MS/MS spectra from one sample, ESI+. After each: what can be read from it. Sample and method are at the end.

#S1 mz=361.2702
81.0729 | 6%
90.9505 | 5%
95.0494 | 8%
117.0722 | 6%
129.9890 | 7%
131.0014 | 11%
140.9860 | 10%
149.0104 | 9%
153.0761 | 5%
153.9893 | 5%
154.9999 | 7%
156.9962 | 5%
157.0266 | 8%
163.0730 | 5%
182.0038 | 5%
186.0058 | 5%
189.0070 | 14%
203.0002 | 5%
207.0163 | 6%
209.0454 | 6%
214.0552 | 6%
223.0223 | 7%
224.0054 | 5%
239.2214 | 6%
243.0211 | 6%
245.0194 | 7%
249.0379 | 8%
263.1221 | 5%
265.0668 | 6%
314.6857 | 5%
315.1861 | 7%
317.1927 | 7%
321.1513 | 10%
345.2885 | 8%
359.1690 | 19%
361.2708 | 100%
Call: The ion is C21H38NaO3+. This ion alone may not settle the call. tR 426 s.

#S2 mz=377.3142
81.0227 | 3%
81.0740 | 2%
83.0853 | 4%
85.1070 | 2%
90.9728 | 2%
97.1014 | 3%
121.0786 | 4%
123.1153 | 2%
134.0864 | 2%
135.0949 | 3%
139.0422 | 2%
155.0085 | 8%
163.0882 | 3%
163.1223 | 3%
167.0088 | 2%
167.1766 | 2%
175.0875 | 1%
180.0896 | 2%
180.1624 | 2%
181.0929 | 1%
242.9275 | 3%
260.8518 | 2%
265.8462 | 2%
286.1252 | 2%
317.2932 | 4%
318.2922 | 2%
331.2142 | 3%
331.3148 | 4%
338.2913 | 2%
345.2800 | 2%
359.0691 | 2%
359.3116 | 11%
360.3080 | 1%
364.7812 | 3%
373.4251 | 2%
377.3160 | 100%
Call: Precursor loses C2H4O2 to 317.2932. By mass alone: 97.1014 C7H13+, 83.0853 C6H11+. No formula scored well. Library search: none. tR 468 s.

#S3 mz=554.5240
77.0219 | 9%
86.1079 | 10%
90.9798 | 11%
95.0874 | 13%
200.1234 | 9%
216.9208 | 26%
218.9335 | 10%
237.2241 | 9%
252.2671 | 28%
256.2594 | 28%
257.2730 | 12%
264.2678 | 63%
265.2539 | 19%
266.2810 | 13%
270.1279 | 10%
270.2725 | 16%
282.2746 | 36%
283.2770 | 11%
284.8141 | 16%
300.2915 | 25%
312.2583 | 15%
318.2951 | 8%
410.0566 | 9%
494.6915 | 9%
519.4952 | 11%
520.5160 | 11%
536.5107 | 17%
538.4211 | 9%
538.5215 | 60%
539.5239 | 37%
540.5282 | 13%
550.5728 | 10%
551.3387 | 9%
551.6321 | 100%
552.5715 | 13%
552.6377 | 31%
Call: Precursor loses H2O to 536.5107. By mass alone: 77.0219 C2H5O3+. No formula scored well. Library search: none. tR 562 s.

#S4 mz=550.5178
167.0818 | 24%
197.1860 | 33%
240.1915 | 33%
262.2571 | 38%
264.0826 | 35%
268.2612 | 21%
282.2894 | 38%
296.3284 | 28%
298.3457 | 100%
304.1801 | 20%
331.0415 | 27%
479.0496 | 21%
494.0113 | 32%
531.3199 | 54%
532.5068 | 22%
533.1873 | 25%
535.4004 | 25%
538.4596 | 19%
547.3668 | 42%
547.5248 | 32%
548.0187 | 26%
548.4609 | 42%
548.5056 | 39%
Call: Tentative composition C35H68NO3+. This scan alone may not settle the call. tR 571 s.

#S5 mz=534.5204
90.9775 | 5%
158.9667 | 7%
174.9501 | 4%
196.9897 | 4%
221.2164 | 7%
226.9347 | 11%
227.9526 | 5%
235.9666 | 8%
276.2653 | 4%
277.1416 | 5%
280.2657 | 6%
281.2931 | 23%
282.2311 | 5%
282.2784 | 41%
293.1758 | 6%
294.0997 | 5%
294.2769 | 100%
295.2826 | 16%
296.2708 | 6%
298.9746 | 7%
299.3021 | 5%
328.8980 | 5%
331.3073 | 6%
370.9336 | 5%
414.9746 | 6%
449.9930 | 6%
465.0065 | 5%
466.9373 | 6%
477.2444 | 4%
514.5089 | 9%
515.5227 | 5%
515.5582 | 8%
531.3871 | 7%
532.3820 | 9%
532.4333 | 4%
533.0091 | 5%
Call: Formula candidates: C35H68NO2+ (41% of fragment height). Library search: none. tR 629 s.

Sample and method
Species: Homo sapiens
MS platform: impact
Extract: ethanol-water (9:1)
Time: day 6
Clinical group: healthy
Method: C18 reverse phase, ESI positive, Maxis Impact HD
Material: feces
Dataset: Malawi Legume Study
